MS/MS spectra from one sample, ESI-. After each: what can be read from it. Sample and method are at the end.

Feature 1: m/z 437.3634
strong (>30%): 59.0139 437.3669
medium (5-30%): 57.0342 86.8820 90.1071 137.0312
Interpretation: Candidate ion formulas, none certain: C27H49O4- (score 0.68, explains 57%). The first would be C27H50O4 as [M-H]-. Assuming C27H49O4-: fragments: 59.0139 C2H3O2-, 57.0342 C3H5O-. The spectrum may be mixed. Observed at 220 s. CE 30.

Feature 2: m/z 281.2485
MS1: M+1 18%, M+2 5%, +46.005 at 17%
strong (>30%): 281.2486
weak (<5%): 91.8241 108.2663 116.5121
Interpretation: The ion is C18H33O2-. This scan alone may not settle the call. Observed at 220 s. CE 30.

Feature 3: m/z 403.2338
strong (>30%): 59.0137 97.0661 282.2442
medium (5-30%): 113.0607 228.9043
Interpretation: The ion is C20H35O8-. This scan alone may not settle the call. The spectrum may be mixed. Observed at 220 s. CE 30.
Fragment ions: m/z 113.0607 C6H9O2-; m/z 97.0661 C6H9O-; m/z 59.0137 C2H3O2-

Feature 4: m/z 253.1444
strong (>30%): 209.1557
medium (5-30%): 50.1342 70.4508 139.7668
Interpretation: C14H21O4-; most likely C14H22O4 as [M-H]-. No structure assigned. This scan alone may not settle the call. The spectrum may be mixed. Observed at 219 s. CE 30.
Possible structures for C14H22O4 [M-H]- (probability): 21% C=C1C(=O)OC(CCCCCCCC)C1C(=O)O; 3% 4-methyl-2-octyl-5-oxo-2H-furan-3-carboxylic acid, CCCCCCCCC1OC(=O)C(C)=C1C(=O)O; 76% none of these
Fragment ions: m/z 209.1557 C13H21O2- (loss of CO2)

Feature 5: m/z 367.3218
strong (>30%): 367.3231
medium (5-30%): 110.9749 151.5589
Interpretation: The ion is C23H43O3-. This scan alone may not settle the call. The spectrum may be mixed. Observed at 220 s. CE 30.

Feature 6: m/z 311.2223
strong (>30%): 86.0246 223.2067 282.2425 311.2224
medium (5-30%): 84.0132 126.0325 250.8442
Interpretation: Tentative composition C18H31O4-. This scan alone may not settle the call. The spectrum may be mixed. Observed at 221 s. CE 30.

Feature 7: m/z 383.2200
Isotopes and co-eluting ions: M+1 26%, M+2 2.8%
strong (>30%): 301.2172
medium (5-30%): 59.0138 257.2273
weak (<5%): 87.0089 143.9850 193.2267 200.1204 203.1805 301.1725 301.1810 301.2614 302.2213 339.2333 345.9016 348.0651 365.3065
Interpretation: Tentative composition C24H31O4-. Observed at 220 s. CE 30.
Fragment ions: m/z 339.2333 C23H31O2- (loss of CO2); m/z 301.2172 C20H29O2- (loss of C4H2O2); m/z 203.1805 C15H23-; m/z 59.0138 C2H3O2-

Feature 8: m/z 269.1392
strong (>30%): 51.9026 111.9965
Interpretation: Tentative composition C14H21O5-. This scan alone may not settle the call. The spectrum may be mixed. Observed at 219 s. CE 30.

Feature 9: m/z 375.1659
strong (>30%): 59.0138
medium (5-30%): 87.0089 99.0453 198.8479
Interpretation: Tentative composition C17H27O9-. The spectrum may be mixed. Observed at 220 s. CE 30.
Fragment ions: m/z 99.0453 C5H7O2-; m/z 87.0089 C3H3O3-; m/z 59.0138 C2H3O2-

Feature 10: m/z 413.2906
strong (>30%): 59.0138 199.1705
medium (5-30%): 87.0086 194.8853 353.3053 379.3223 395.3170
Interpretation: Tentative composition C23H41O6-. This scan alone may not settle the call. The spectrum may be mixed. Observed at 220 s. CE 30.
Fragment ions: m/z 199.1705 C12H23O2-; m/z 87.0086 C3H3O3-; m/z 59.0138 C2H3O2-

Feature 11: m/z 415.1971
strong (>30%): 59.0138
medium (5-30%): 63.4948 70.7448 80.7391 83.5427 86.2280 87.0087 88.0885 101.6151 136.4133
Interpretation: Tentative composition C20H31O9-. The spectrum may be mixed. Observed at 220 s. CE 30.
Fragment ions: m/z 87.0087 C3H3O3-; m/z 59.0138 C2H3O2-

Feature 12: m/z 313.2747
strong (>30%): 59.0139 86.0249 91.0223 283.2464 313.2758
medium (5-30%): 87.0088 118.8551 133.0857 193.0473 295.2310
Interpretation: Tentative composition C19H37O3-. This scan alone may not settle the call. The spectrum may be mixed. Observed at 219 s. CE 30.

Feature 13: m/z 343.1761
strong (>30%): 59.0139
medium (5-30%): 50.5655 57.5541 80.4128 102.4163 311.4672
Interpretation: The ion is C17H27O7-. This scan alone may not settle the call. The spectrum may be mixed. Observed at 220 s. CE 30.

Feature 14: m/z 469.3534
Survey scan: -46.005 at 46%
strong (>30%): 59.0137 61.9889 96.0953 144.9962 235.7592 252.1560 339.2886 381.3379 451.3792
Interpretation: Tentative composition C27H49O6-. This scan alone may not settle the call. Observed at 221 s. CE 30.

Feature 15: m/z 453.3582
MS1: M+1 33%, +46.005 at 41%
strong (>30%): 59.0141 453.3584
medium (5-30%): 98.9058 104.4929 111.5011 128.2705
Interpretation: Tentative composition C27H49O5-. This scan alone may not settle the call. Observed at 220 s. CE 30.

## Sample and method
Acquired on: Thermo Orbitrap ID-X Tribrid
Preparation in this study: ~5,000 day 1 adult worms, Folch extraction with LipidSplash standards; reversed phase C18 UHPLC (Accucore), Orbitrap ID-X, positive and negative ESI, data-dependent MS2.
Run type: pooled QC
Method: negative mode lipidomics, C18
Sample: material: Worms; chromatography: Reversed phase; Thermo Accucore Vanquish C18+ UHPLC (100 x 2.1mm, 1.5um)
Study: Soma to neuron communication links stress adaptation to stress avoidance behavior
